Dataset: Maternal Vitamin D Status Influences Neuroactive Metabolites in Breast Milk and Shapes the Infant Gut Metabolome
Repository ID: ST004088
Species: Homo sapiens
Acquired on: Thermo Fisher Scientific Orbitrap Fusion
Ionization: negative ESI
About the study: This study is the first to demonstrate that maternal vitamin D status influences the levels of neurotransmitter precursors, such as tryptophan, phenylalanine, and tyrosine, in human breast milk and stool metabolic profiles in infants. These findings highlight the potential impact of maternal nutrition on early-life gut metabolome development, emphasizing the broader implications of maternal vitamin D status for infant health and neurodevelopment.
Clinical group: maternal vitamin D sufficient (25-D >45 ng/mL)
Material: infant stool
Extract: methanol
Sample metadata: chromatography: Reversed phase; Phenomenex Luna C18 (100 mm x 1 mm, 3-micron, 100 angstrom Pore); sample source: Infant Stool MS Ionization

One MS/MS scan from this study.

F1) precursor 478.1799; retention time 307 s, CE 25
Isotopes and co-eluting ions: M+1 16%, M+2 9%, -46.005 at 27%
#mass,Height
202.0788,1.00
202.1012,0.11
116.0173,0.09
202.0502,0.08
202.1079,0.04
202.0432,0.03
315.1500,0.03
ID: Formula: undetermined. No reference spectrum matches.
